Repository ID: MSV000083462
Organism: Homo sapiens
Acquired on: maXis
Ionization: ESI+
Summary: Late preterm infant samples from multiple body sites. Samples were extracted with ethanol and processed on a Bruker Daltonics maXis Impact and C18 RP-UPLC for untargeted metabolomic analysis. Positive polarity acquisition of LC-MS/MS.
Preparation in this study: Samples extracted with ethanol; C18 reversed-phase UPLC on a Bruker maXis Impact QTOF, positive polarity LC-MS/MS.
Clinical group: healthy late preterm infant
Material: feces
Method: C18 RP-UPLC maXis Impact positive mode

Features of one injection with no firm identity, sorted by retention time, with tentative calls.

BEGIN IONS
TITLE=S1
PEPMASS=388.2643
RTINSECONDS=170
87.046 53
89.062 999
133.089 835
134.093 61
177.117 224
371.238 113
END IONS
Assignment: Neutral losses: NH3 to 371.238. Small ions: 89.062 C4H9O2+, 87.046 C4H7O2+. Possible markers: 89.062 (polyethylene glycol unit).

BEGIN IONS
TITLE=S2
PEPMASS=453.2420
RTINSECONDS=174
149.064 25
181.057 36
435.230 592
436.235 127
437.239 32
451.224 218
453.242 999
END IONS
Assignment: Neutral losses: H2O to 435.230. Candidate ion formulas, none certain: C23H37N2O5S+ 0.30.

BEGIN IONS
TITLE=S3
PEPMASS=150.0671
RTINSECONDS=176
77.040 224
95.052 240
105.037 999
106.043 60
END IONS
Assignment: C7H8N3O+; most likely C7H7N3O as [M+H]+. No structure assigned. Some main peaks are unassigned, so the spectrum may be mixed.

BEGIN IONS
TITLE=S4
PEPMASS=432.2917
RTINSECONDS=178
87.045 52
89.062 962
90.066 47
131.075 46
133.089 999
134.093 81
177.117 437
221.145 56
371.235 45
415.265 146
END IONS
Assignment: Best ion formula, uncertain: C24H38N3O4+. A better scan would help confirm this. (p = 0.65).
Assigned peaks: 87.045 C4H7O2+; 371.235 C22H31N2O3+; 415.265 C24H35N2O4+

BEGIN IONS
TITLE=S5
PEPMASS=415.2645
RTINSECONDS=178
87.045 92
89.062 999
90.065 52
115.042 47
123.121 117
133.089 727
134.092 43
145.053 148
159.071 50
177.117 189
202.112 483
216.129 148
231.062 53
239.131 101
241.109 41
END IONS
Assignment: Small ions: 89.062 C4H9O2+, 87.045 C4H7O2+. Possible markers: 89.062 (polyethylene glycol unit).

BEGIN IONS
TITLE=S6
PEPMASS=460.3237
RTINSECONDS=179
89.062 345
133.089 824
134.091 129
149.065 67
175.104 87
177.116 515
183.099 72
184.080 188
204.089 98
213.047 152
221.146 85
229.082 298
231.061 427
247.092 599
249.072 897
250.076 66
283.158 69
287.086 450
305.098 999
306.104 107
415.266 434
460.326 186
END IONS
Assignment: Neutral losses: C2H7N to 415.266. Small ions: 89.062 C4H9O2+. Possible markers: 89.062 (polyethylene glycol unit).

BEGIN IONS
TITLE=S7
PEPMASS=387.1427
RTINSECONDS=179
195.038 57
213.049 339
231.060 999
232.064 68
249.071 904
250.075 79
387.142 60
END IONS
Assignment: Reads as metal adduct ion. (p = 0.60)

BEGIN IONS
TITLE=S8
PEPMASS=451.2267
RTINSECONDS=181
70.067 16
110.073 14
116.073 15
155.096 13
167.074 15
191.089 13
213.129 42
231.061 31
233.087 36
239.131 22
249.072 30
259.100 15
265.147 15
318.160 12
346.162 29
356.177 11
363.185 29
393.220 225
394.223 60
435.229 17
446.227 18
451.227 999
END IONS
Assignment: Small ions: 116.073 C5H10NO2+, 70.067 C4H8N+.

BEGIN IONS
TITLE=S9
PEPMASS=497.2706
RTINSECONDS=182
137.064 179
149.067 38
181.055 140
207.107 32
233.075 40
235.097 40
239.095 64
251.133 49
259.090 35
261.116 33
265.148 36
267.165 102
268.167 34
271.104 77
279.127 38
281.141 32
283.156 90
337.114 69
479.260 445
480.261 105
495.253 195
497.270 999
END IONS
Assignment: Neutral losses: H2O to 479.260. Candidate ion formulas, none certain: C25H41N2O6S+ 0.10.

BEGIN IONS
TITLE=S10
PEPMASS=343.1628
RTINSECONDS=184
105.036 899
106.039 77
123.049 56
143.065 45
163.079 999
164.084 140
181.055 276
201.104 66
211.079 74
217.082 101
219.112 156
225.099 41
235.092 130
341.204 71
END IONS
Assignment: Best ion formula, uncertain: C19H23N2O4+. A better scan would help confirm this. Some main peaks are unassigned, so the spectrum may be mixed.

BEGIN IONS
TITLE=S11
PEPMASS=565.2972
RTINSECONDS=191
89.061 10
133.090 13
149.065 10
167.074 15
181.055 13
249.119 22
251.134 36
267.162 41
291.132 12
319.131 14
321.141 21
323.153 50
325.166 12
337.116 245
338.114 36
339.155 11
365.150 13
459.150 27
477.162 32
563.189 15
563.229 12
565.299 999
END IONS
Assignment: C26H41N6O8+; most likely C26H40N6O8 as [M+H]+. No structure assigned. A better scan would help confirm this. (p = 0.81).
Ranked candidates for C26H40N6O8 [M+H]+: CC(C)CC(NC(=O)CNC(=O)C(N)C(C)C)C(=O)NC(CC(N)=O)C(=O)NC(Cc1ccc(O)cc1)C(=O)O (in silico) (0.11); none of these (0.89)
Assigned peaks: 89.061 C4H9O2+; 249.119 C8H17N4O5+; 251.134 C8H19N4O5+; 319.131 C16H19N2O5+; 321.141 C11H21N4O7+; 337.116 C14H17N4O6+; 338.114 C13H16N5O6+; 365.150 C16H21N4O6+; 565.299 C26H41N6O8+ precursor

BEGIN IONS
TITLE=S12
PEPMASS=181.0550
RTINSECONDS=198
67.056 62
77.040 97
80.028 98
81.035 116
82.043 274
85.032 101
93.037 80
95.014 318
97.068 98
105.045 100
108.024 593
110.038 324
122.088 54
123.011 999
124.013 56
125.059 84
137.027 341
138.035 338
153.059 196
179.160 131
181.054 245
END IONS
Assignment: Likely calcium adduct ion: CaC6H11N3O+. (p = 0.56)

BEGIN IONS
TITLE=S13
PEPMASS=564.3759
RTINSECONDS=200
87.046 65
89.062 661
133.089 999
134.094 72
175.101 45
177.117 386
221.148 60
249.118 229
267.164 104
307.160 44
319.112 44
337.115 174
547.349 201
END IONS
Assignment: Neutral losses: NH3 to 547.349. Small ions: 87.046 C4H7O2+.

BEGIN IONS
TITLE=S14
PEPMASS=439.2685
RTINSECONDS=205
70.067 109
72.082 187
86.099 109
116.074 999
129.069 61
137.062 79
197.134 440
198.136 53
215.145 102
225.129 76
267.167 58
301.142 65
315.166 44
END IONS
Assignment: Small ions: 72.082 C4H10N+, 70.067 C4H8N+.

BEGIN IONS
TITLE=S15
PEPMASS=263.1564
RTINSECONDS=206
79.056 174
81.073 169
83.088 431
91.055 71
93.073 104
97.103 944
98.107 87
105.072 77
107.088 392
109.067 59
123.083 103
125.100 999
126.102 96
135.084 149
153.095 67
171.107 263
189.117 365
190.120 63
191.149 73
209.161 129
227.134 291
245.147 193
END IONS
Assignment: Neutral losses: H2O to 245.147, 2 H2O to 227.134.
